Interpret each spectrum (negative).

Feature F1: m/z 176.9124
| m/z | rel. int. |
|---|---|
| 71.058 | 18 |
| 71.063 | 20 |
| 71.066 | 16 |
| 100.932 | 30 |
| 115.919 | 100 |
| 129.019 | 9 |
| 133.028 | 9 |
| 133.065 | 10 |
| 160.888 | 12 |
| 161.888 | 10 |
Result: Likely inorganic or metal-containing ion. tR 535 s. CE 21.5.

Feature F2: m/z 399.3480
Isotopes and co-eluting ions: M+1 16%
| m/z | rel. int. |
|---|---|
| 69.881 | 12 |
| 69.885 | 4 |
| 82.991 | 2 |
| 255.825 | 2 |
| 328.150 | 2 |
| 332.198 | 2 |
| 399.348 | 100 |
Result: Ion formula C24H47O4-; adduct and structure open. A better scan would help confirm this. tR 528 s. CE 21.5.

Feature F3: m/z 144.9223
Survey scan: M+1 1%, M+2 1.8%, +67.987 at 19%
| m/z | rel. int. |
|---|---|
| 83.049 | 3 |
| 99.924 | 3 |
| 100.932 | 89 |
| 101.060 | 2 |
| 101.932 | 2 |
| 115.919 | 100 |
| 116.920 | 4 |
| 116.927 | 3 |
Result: Likely inorganic or metal-containing ion. tR 526 s. CE 21.5.

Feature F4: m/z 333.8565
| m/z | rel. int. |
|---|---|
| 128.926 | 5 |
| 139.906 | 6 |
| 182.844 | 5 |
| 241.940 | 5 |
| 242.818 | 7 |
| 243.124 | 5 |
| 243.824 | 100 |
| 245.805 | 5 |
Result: Likely inorganic or metal-containing ion. A better scan would help confirm this. tR 529 s. CE 21.5.

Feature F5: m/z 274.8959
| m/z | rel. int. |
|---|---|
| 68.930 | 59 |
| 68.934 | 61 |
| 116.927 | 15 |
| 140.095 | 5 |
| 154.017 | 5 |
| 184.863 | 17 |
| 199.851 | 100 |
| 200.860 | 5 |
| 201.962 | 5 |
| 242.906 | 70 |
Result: Likely inorganic or metal-containing ion. tR 531 s. CE 21.5.

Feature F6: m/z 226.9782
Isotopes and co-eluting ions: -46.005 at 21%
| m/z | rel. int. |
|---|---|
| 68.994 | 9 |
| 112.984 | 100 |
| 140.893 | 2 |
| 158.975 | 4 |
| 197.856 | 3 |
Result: Likely inorganic or metal-containing ion. A better scan would help confirm this. tR 531 s. CE 21.5.

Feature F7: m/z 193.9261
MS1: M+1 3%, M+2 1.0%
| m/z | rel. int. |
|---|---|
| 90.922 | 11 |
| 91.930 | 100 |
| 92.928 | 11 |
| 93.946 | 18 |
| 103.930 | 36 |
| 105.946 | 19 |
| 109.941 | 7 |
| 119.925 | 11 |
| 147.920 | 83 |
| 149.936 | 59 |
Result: Likely inorganic or metal-containing ion. tR 534 s. CE 21.5.

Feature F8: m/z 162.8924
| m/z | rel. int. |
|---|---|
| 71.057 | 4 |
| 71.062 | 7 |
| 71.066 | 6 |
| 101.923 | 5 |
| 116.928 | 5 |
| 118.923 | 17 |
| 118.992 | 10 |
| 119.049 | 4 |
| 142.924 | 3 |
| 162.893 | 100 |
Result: Likely inorganic or metal-containing ion. A better scan would help confirm this. The spectrum may be mixed. tR 526 s. CE 21.5.

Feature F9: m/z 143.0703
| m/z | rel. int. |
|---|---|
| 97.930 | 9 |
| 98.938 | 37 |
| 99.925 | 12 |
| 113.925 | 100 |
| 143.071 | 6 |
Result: Likely inorganic or metal-containing ion. The spectrum may be mixed. tR 535 s. CE 21.5.

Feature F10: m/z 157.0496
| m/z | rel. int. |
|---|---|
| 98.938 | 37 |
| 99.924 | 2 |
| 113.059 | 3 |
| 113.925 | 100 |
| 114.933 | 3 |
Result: Likely inorganic or metal-containing ion. The spectrum may be mixed. tR 532 s. CE 21.5.

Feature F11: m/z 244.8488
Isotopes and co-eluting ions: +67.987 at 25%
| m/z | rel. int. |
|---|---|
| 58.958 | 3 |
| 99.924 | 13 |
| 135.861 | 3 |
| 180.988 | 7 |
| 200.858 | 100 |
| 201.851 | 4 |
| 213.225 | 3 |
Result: Likely inorganic or metal-containing ion. A better scan would help confirm this. tR 527 s. CE 21.5.

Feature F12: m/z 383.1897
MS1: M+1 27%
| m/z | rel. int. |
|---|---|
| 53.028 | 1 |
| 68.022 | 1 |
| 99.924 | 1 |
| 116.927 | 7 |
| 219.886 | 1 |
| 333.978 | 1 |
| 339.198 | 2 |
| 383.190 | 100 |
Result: Reads as iron adduct ion (FeC16H38NO3Cl-). tR 530 s. CE 21.5.

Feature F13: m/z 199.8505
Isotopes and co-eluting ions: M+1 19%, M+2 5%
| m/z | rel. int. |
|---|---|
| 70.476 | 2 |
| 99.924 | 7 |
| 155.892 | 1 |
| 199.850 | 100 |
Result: Likely inorganic or metal-containing ion. A better scan would help confirm this. tR 531 s. CE 21.5.

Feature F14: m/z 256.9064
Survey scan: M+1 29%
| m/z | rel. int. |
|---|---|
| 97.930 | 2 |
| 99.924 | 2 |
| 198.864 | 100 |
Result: Likely inorganic or metal-containing ion. A better scan would help confirm this. tR 534 s. CE 21.5.

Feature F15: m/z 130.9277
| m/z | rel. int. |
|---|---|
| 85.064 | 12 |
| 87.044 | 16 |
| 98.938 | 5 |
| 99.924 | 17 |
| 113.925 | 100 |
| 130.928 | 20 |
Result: Likely inorganic or metal-containing ion. tR 531 s. CE 21.5.

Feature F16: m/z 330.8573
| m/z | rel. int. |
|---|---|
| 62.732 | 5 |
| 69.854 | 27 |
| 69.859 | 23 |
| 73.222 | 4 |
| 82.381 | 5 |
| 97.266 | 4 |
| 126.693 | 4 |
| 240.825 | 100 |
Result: Likely inorganic or metal-containing ion. A better scan would help confirm this. tR 530 s. CE 21.5.

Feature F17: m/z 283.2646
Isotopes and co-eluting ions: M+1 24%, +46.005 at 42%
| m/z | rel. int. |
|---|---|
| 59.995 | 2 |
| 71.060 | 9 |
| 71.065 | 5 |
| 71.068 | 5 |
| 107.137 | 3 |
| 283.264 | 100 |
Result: Tentative composition C18H35O2-. tR 532 s. CE 21.5.

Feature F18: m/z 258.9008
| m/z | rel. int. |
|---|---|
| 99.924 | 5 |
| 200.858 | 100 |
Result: Likely inorganic or metal-containing ion. A better scan would help confirm this. tR 536 s. CE 21.5.

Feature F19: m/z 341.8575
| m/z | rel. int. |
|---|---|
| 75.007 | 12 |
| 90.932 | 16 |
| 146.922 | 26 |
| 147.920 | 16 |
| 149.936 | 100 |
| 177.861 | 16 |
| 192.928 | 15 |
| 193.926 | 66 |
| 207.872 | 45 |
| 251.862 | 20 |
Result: Likely inorganic or metal-containing ion. tR 536 s. CE 21.5.

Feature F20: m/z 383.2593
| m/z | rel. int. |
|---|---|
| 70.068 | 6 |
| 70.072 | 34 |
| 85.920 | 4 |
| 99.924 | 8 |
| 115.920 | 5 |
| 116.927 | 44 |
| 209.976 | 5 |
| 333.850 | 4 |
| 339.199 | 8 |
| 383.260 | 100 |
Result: Tentative composition C25H35O3-. A better scan would help confirm this. The spectrum may be mixed. tR 535 s. CE 21.5.

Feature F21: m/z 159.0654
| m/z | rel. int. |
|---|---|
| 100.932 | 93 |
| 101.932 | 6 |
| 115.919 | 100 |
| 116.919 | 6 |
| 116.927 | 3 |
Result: Likely inorganic or metal-containing ion. The spectrum may be mixed. tR 533 s. CE 21.5.

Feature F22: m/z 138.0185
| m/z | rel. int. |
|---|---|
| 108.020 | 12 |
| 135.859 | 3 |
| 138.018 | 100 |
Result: Likely inorganic or metal-containing ion. A better scan would help confirm this. tR 536 s. CE 21.5.

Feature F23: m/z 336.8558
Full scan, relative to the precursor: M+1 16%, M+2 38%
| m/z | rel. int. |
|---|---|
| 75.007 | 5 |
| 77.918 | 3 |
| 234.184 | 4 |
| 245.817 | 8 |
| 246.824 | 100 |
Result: Likely inorganic or metal-containing ion. tR 528 s. CE 21.5.

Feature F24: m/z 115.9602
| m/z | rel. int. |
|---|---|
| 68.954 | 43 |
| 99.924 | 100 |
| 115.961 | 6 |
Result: Likely inorganic or metal-containing ion. A better scan would help confirm this. The spectrum may be mixed. tR 528 s. CE 21.5.

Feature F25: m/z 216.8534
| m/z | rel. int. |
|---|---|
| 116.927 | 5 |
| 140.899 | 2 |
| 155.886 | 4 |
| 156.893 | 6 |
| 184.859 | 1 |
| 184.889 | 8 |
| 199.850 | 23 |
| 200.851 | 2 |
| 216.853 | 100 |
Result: Likely inorganic or metal-containing ion. tR 530 s. CE 21.5.

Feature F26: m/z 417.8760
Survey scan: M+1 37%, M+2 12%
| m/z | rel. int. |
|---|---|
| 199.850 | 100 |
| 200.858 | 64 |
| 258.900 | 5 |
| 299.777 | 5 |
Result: Likely inorganic or metal-containing ion. tR 528 s. CE 21.5.

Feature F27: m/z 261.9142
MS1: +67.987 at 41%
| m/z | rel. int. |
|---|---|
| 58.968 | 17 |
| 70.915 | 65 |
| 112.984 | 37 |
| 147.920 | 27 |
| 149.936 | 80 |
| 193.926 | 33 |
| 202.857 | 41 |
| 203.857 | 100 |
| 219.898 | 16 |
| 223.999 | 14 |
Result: Likely inorganic or metal-containing ion. tR 530 s. CE 21.5.

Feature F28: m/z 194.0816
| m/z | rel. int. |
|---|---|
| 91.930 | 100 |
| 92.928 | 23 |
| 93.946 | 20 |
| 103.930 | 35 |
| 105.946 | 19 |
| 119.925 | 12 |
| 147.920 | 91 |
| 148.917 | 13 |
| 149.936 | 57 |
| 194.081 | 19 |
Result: Likely inorganic or metal-containing ion. The spectrum may be mixed. tR 530 s. CE 21.5.

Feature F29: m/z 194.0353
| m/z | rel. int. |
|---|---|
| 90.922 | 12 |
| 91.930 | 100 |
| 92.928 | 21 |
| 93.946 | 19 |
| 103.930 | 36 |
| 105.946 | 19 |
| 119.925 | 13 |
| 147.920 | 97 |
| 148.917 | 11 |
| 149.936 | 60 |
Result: Likely inorganic or metal-containing ion. The spectrum may be mixed. tR 533 s. CE 21.5.

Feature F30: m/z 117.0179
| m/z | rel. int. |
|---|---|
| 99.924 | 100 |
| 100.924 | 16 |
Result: Likely inorganic or metal-containing ion. A better scan would help confirm this. The spectrum may be mixed. tR 533 s. CE 21.5.

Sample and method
Sample origin: Solanum lycopersicum
Mass spectrometer: Thermo Q Exactive Plus Orbitrap
Preparation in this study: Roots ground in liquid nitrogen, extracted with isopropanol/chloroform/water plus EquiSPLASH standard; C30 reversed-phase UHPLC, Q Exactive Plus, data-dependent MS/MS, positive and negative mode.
This injection: treatment: control (no waterlogging); material: roots; method: C30 reversed phase, negative mode; strain: Moneymaker; extract: isopropanol/chloroform/methanol lipid extraction
Dataset: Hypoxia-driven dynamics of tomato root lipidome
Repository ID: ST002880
